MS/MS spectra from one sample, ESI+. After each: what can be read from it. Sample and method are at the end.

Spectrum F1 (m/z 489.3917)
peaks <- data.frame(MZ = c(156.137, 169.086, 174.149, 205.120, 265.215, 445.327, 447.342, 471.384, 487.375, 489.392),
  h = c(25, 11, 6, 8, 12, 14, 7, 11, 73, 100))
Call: Ion formula probably C29H54NaO4+. This ion alone may not settle the call. Retention time: 391 s.

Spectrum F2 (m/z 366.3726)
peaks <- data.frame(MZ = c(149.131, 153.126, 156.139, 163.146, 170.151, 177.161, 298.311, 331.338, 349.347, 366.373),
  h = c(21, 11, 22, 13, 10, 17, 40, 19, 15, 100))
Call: Ion formula probably C24H48NO+. A better scan would help confirm this. Retention time: 387 s.

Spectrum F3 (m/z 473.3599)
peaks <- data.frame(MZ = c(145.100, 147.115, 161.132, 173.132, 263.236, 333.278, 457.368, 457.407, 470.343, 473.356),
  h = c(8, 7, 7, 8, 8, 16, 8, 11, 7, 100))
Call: Peaks explained: 263.236 C18H31O+, 173.132 C13H17+. Ion formula probably C28H50NaO4+. Retention time: 375 s.

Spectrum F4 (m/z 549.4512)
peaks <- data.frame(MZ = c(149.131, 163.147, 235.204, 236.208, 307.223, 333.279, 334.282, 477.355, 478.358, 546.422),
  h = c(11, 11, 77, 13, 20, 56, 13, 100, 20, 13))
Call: Fragments: 477.355 C29H49O5+, 235.204 C16H27O+. Ion formula probably C34H61O5+. Retention time: 385 s.
Candidates for C34H60O5 [M+H]+, with the chance of each: 0.14 CCCC(=O)OC1CC2C3(C)CCC(O)C(C)(C)C3CCC2(C)C2(C)CCC(C(C)(O)CCCC(C)(C)O)C12; 0.05 CCCC(=O)OC1CCC2(C)C(CCC3(C)C2CC(O)C2C(C(C)(O)CCCC(C)(C)O)CCC23C)C1(C)C; 0.81 none of these

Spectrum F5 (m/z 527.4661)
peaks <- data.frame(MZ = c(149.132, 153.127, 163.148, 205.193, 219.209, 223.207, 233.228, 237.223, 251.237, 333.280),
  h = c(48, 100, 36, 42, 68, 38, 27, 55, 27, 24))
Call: Peaks explained: 251.237 C17H31O+, 219.209 C16H27+. Ion C32H63O5+, likely [M+H]+ of C32H62O5; structure open. Retention time: 387 s.

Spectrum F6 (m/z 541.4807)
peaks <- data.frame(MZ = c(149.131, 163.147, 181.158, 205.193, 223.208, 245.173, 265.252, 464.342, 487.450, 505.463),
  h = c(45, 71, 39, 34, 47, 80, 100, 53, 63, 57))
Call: Main product ions: 487.450 C33H59O2+, 265.252 C18H33O+, 245.173 C13H25O4+. Ion formula probably C33H65O5+. Retention time: 371 s.

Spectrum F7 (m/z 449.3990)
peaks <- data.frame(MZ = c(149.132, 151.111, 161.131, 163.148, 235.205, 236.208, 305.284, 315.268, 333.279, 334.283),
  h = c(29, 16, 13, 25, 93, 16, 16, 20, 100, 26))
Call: Assigned ions: 305.284 C21H37O+, 235.205 C16H27O+. Ion C29H53O3+, likely [M+H]+ of C29H52O3; structure open. Retention time: 370 s.

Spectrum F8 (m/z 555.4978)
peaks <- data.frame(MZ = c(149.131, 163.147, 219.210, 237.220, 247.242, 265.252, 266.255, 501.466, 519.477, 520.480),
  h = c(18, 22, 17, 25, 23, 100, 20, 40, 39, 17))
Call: Ion formula probably C34H67O5+. A better scan would help confirm this. Retention time: 390 s.

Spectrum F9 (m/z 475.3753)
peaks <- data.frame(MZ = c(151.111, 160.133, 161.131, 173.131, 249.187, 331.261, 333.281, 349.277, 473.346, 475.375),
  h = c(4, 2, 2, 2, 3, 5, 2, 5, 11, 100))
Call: The ion is C28H52NaO4+. This ion alone may not settle the call. Retention time: 390 s.

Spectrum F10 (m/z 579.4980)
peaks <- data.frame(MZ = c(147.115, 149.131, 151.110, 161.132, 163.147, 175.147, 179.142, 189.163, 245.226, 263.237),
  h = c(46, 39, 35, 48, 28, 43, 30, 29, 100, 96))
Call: Fragments: 263.237 C18H31O+, 245.226 C18H29+. Tentatively CCCCCCC(O)CC=CCCCCCCCC(=O)OC(CC=CCCCCCCCC(=O)O)CCCCCC or a related isomer (C36H66O5, [M+H]+). Retention time: 380 s.
Candidates for C36H66O5 [M+H]+, with the chance of each: 0.10 CCCCCCC(O)CC=CCCCCCCCC(=O)OC(CC=CCCCCCCCC(=O)O)CCCCCC; 0.07 CCCCCCC(CC=CCCCCCCCC(=O)O)OC(CC=CCCCCCCCC(=O)O)CCCCCC; 0.05 CCCCCC=CCC(CCCCCCCCC(=O)O)OC(CC=CCCCCC)CCCCCCCCC(=O)O; 0.04 10-[(Z)-10-hydroxyoctadec-12-enoyl]oxyoctadec-12-enoic acid, CCCCCC=CCC(O)CCCCCCCCC(=O)OC(CC=CCCCCC)CCCCCCCCC(=O)O; 0.03 CCCCCC=CCCC(CCCCCCCC(=O)O)OC(CCC=CCCCCC)CCCCCCCC(=O)O; 0.71 none of these

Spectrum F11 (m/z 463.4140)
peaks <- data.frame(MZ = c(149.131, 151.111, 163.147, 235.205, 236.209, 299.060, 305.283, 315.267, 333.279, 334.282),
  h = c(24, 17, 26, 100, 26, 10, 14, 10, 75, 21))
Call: Fragments: 305.283 C21H37O+, 235.205 C16H27O+. Ion formula probably C30H55O3+. Retention time: 385 s.

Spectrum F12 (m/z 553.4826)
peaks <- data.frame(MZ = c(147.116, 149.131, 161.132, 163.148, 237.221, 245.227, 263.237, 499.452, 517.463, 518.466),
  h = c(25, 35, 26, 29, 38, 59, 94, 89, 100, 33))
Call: Peaks explained: 517.463 C34H61O3+, 499.452 C34H59O2+, 263.237 C18H31O+. Ion C34H65O5+, likely [M+H]+ of C34H64O5; structure open. Retention time: 372 s.

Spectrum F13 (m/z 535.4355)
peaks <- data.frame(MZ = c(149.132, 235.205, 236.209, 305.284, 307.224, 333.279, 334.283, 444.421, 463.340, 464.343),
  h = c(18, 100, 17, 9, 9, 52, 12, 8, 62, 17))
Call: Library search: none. Formula: undetermined. Retention time: 371 s.

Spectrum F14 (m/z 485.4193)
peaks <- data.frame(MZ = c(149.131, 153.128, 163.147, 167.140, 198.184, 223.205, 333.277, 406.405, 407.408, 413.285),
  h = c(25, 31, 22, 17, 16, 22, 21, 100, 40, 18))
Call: Ion formula probably C29H57O5+. A better scan would help confirm this. Retention time: 377 s.

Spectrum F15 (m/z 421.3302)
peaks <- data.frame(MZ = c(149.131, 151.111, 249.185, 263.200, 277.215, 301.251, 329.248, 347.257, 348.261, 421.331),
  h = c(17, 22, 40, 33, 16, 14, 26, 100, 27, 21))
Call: Peaks explained: 347.257 C22H35O3+, 263.200 C17H27O2+, 249.185 C16H25O2+. Ion formula probably C26H45O4+. Retention time: 365 s.

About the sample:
Instrument: maXis
Run details: method: LC-MS/MS, maXis Q-ToF, positive mode; material: synthetic acyl ester mixture with fatty acid C22:2; run type: standard
Project: Synthetic mixtures of acyl esters
